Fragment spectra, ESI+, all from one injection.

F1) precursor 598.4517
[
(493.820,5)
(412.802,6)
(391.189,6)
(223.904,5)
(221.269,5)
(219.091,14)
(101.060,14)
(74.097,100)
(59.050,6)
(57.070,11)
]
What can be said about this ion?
By mass alone: 101.060 C5H9O2+, 74.097 C4H12N+, 57.070 C4H9+. Retention 260 s.

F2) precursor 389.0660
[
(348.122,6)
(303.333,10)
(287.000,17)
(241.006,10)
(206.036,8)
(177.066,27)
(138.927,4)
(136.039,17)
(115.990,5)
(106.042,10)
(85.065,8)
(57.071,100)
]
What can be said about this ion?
By mass alone: 136.039 C7H6NO2+, 85.065 C5H9O+. Retention 265 s.

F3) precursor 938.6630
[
(303.345,5)
(303.312,5)
(177.113,5) <C8H17O4+>
(133.086,35) <C6H13O3+>
(117.092,5) <C6H13O2+>
(89.060,100) <C4H9O2+>
(87.045,17) <C4H7O2+>
]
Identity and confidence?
[M+NH4]+ of C45H92O18; a weak lead is CCCCCCCCCCCOCCOCCOCCOCCOCCOCCOCCOCCOCCOCCOCCOCCOCCOCCOCCOCCOCCO or something close to it. Class: Organooxygen compounds. Retention 267 s.
Structure candidates for C45H92O18 [M+NH4]+, most likely first: CCCCCCCCCCCOCCOCCOCCOCCOCCOCCOCCOCCOCCOCCOCCOCCOCCOCCOCCOCCOCCO 0.50; other 0.50

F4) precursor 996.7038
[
(303.333,4)
(219.089,8)
(219.065,14)
(177.112,10) <C8H17O4+>
(133.086,42) <C6H13O3+>
(117.091,7) <C6H13O2+>
(89.060,100) <C4H9O2+>
(87.044,16) <C4H7O2+>
]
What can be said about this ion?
Ion C48H102NO19+, likely [M+NH4]+ of C48H98O19; structure open. Retention 281 s.
Structure candidates for C48H98O19 [M+NH4]+, most likely first: CCCCCCCCCCCCOCCOCCOCCOCCOCCOCCOCCOCCOCCOCCOCCOCCOCCOCCOCCOCCOCCOCCO 0.46; other 0.54

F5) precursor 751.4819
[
(751.482,99) <precursor>
(679.460,100) <C33H68NaO12+ (loss of C3H4O2)>
(522.645,7)
(303.327,9)
(279.713,6)
(219.072,25)
(63.963,5)
]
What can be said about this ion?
Ion C36H72NaO14+, likely [M+Na]+ of C36H72O14; structure open. Class: Organooxygen compounds. This ion alone may not settle the call. Retention 285 s.

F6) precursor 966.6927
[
(467.250,4) <C21H39O11+>
(303.320,5)
(219.070,13)
(177.112,22) <C8H17O4+>
(141.137,4)
(133.086,26) <C6H13O3+>
(117.091,5) <C6H13O2+>
(107.071,4) <C4H11O3+>
(89.060,100) <C4H9O2+>
(87.044,11) <C4H7O2+>
]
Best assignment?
[M+NH4]+ of C47H96O18; a weak lead is CCCCCCCCCCCCCOCCOCCOCCOCCOCCOCCOCCOCCOCCOCCOCCOCCOCCOCCOCCOCCOCCO or something close to it. Retention 291 s.
Structure candidates for C47H96O18 [M+NH4]+, most likely first: CCCCCCCCCCCCCOCCOCCOCCOCCOCCOCCOCCOCCOCCOCCOCCOCCOCCOCCOCCOCCOCCO 0.30; CC(C)CCCCCCCCCCOCCOCCOCCOCCOCCOCCOCCOCCOCCOCCOCCOCCOCCOCCOCCOCCOCCO 0.11; other 0.59

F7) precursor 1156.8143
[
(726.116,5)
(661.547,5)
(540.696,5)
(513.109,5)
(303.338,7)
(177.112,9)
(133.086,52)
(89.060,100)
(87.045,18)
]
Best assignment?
By mass alone: 133.086 C6H13O3+, 89.060 C4H9O2+, 87.045 C4H7O2+. Commonly read as 133.086 (polyethylene glycol unit), 89.060 (polyethylene glycol unit), though other structures fit. Retention 296 s.

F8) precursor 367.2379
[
(367.238,37) <precursor>
(238.180,18) <C14H24NO2+>
(236.164,4) <C14H22NO2+>
(188.071,47) <C11H10NO2+>
(180.175,100) <C12H22N+>
(146.060,40) <C9H8NO+>
(144.081,8) <C10H10N+>
(138.128,8) <C9H16N+>
(130.065,5) <C9H8N+>
]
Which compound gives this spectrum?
Ion C23H31N2O2+, likely [M+H]+ of C23H30N2O2; structure open. Retention 309 s.

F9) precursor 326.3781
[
(326.378,100) <precursor>
(303.347,1)
(303.315,1)
(253.112,1)
(228.101,3)
(186.222,12) <C12H28N+>
(178.159,1)
(85.101,1) <C6H13+>
(74.097,1) <C4H12N+>
(71.086,1) <C5H11+>
(69.070,1) <C5H9+>
(58.066,2) <C3H8N+>
(57.070,3) <C4H9+>
]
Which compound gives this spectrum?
Likely Didecyl-dimethylammonium, CCCCCCCCCC[N+](C)(C)CCCCCCCCCC or a close isomer (C22H48N, [M]+). Class: Organonitrogen compounds. Retention 311 s.
Structure candidates for C22H48N [M]+, most likely first: Didecyl-dimethylammonium, CCCCCCCCCC[N+](C)(C)CCCCCCCCCC 0.46; other 0.54

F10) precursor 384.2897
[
(384.290,100) <precursor>
(354.243,5) <C23H32NO2+ (loss of C2H6)>
(328.154,21)
(326.211,7) <C21H28NO2+ (loss of C4H10)>
(312.196,7) <C20H26NO2+ (loss of C5H12)>
(298.179,9)
(286.180,17)
(284.164,9)
(235.230,8)
(219.211,13) <C16H27+>
(216.869,9)
(206.190,11) <C14H24N+>
(192.175,14) <C13H22N+>
(178.159,6) <C12H20N+>
(163.149,5) <C12H19+>
(135.117,5) <C10H15+>
(131.050,9) <C9H7O+>
(121.102,6) <C9H13+>
(107.086,8) <C8H11+>
(107.050,5) <C7H7O+>
(91.055,5) <C7H7+>
(69.071,8) <C5H9+>
]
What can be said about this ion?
The ion is C25H38NO2+. Retention 315 s.

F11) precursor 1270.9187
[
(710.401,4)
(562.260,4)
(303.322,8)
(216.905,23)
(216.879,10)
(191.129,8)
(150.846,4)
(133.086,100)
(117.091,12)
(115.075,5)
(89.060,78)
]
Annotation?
By mass alone: 133.086 C6H13O3+, 117.091 C6H13O2+, 89.060 C4H9O2+. Commonly read as 133.086 (polyethylene glycol unit), 89.060 (polyethylene glycol unit), though other structures fit. Retention 326 s.

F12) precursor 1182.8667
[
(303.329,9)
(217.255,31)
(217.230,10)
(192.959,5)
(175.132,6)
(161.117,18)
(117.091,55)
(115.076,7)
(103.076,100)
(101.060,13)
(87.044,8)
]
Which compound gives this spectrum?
By mass alone: 117.091 C6H13O2+, 115.076 C6H11O2+, 103.076 C5H11O2+, 101.060 C5H9O2+, 87.044 C4H7O2+. Retention 328 s.

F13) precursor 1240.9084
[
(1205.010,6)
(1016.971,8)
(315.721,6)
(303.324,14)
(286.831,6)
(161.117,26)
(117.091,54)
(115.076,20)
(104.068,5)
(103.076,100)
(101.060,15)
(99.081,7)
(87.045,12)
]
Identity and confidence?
By mass alone: 117.091 C6H13O2+, 115.076 C6H11O2+, 103.076 C5H11O2+, 101.060 C5H9O2+, 99.081 C6H11O+, 87.045 C4H7O2+. Retention 333 s.

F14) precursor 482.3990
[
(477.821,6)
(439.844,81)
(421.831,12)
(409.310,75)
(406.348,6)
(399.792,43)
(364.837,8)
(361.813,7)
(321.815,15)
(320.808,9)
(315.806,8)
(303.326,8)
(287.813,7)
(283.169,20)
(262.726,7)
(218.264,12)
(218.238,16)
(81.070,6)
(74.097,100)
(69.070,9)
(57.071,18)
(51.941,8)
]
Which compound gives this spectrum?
By mass alone: 81.070 C6H9+, 74.097 C4H12N+, 69.070 C5H9+, 57.071 C4H9+. Retention 337 s.

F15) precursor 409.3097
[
(409.310,100) <precursor>
(391.299,11)
(285.185,11) <C19H25O2+>
(283.169,50)
(267.174,8) <C19H23O+>
(265.159,10) <C19H21O+>
(211.148,3) <C16H19+>
(201.128,3) <C14H17O+>
(183.117,4) <C14H15+>
(173.096,7) <C12H13O+>
(161.132,3) <C12H17+>
(157.101,3) <C12H13+>
(147.117,3) <C11H15+>
(145.101,3) <C11H13+>
(133.101,9) <C10H13+>
(107.086,4) <C8H11+>
(95.086,4) <C7H11+>
(93.070,3) <C7H9+>
(83.086,9) <C6H11+>
(81.070,17) <C6H9+>
(69.070,31) <C5H9+>
(57.071,5) <C4H9+>
]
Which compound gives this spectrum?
The ion is C28H41O2+. Class: Steroids and steroid derivatives. Retention 338 s.

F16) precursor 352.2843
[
(352.284,100) <precursor>
(320.259,27) <C20H34NO2+ (loss of CH4O)>
(303.347,9)
(303.309,9)
(278.211,9)
(277.809,4)
(266.176,7) <C15H24NO3+ (loss of C6H14)>
(238.145,7) <C13H20NO3+>
(220.206,14)
(208.171,4) <C13H22NO+>
(194.154,5) <C12H20NO+>
(180.137,5)
(109.101,5) <C8H13+>
(95.086,6) <C7H11+>
(87.081,12) <C5H11O+>
(83.086,16) <C6H11+>
(71.086,4) <C5H11+>
(69.071,7) <C5H9+>
(67.055,6) <C5H7+>
(66.000,4)
(57.070,8) <C4H9+>
(55.055,12) <C4H7+>
]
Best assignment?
Ion C21H38NO3+, likely [M+H]+ of C21H37NO3; structure open. Retention 339 s.
Structure candidates for C21H37NO3 [M+H]+, most likely first: melophlin R, CCC(C)CCCCCCCCCCC(O)=C1C(=O)C(C)N(C)C1=O 0.19; CCCCC(C)CCCCCCCCC(O)=C1C(=O)C(C)N(C)C1=O 0.03; other 0.78

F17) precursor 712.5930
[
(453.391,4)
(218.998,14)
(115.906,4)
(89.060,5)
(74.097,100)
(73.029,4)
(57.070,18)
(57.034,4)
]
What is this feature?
By mass alone: 89.060 C4H9O2+, 74.097 C4H12N+, 57.070 C4H9+. Retention 348 s.

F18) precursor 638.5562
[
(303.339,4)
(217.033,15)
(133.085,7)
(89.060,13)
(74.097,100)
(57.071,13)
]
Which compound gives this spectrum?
By mass alone: 89.060 C4H9O2+, 74.097 C4H12N+. Retention 353 s.

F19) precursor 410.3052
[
(410.305,100) <precursor>
(352.224,4)
(338.212,11) <C22H28NO2+ (loss of C5H12)>
(310.182,5) <C20H24NO2+>
(303.349,5)
(284.164,4)
(245.224,4)
(232.205,11)
(218.834,3)
(218.190,3) <C15H24N+>
(183.925,3)
(149.060,4) <C9H9O2+>
(133.101,4) <C10H13+>
(132.081,3) <C9H10N+>
(131.049,8) <C9H7O+>
(107.049,4) <C7H7O+>
(103.055,5) <C8H7+>
(83.086,7) <C6H11+>
(81.071,4) <C6H9+>
(69.070,10) <C5H9+>
(66.011,4) <C4H2O+•>
(55.055,5) <C4H7+>
]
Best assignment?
The ion is C27H40NO2+. Retention 360 s.

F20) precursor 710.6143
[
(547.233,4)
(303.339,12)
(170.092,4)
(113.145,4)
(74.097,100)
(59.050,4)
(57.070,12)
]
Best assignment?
By mass alone: 74.097 C4H12N+, 57.070 C4H9+. Retention 369 s.

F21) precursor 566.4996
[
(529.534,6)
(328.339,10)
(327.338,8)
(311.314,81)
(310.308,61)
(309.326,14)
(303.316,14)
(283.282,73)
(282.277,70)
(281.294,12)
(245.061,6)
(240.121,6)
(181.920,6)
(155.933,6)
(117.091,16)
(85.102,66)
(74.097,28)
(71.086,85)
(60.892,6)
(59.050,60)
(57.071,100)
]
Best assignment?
By mass alone: 117.091 C6H13O2+, 85.102 C6H13+, 74.097 C4H12N+, 71.086 C5H11+. Retention 372 s.

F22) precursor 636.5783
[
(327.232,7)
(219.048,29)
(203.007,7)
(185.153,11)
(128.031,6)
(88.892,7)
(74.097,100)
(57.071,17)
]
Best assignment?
By mass alone: 74.097 C4H12N+. Ranked ion formulas (unconfirmed): C40H75N3NaO+ (38% of fragment height). Retention 391 s.

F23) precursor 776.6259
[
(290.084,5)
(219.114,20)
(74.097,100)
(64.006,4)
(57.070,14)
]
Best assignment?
By mass alone: 74.097 C4H12N+, 57.070 C4H9+. Retention 411 s.

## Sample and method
Species named by the depositors: Staphylococcus
Acquired on: Q Exactive HF
Preparation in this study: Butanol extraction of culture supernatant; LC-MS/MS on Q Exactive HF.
Study design: Butanol-extracted peptides from bacterial culture supernatants of Staphylococcus were analysed by non-targeted LC-MS/MS. The design includes heterologous expression of an antimicrobial peptide gene cluster and knockouts of individual cluster genes, plus cultures in different media.
Title: Staphylococcus epidermidis antimicrobial peptides and heterologous BGC knockout
Repository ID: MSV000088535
